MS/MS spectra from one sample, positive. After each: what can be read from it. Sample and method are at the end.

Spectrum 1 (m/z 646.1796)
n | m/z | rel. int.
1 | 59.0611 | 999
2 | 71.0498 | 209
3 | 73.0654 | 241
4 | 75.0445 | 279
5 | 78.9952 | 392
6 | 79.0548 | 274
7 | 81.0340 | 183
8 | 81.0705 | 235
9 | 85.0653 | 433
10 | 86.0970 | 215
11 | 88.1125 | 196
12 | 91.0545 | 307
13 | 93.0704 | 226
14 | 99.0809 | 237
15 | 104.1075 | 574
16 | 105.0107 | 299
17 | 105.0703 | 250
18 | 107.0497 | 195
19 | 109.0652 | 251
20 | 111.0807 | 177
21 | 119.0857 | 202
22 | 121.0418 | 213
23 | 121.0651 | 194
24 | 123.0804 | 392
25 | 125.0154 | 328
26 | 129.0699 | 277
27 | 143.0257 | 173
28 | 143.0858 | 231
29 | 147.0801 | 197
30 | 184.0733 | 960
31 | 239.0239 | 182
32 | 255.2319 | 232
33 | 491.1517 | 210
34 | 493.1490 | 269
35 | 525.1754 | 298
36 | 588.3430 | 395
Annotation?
Low-mass fragments fit 143.0858 C11H11+, 129.0699 C10H9+, 119.0857 C9H11+, 105.0703 C8H9+, 104.1075 C5H14NO+, 93.0704 C7H9+, 91.0545 C7H7+, 88.1125 C5H14N+, 86.0970 C5H12N+, 85.0653 C5H9O+, 81.0705 C6H9+, 79.0548 C6H7+, 75.0445 C3H7O2+, 73.0654 C4H9O+, 71.0498 C4H7O+, 59.0611 C2H7N2+. Eluted at 1.2 min.

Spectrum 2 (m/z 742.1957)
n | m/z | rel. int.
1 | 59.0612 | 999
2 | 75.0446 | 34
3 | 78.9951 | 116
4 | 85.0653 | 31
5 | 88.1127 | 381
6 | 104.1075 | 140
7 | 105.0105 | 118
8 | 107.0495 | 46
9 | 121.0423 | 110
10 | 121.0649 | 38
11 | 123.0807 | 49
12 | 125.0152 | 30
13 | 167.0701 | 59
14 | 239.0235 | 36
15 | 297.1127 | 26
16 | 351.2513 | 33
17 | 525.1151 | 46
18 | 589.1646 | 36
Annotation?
Low-mass fragments fit 104.1075 C5H14NO+, 88.1127 C5H14N+, 59.0612 C2H7N2+. Eluted at 1.2 min.

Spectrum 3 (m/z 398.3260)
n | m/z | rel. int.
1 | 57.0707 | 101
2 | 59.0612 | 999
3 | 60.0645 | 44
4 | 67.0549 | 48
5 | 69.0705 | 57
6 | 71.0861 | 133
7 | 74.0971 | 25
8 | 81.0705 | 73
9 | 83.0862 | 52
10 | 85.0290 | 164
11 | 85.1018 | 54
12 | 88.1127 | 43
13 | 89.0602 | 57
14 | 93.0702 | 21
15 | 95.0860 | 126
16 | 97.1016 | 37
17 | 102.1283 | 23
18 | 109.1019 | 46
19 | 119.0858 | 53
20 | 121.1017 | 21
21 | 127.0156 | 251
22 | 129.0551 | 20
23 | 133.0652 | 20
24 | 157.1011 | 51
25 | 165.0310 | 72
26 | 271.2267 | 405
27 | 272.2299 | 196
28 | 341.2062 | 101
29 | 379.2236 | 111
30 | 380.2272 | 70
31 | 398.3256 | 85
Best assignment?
Composition C23H44NO4+; not identified further. A better scan would help confirm this. Much of the strong signal is not assigned to this ion. Eluted at 1.4 min.

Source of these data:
Organism or sample type: Homo sapiens
Preparation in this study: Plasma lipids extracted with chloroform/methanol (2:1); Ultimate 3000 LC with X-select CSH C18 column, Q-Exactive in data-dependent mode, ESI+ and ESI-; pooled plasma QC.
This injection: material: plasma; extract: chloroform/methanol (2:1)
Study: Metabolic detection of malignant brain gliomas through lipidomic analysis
Tags: Malignant brain gliomas, Lipidomics
Accession: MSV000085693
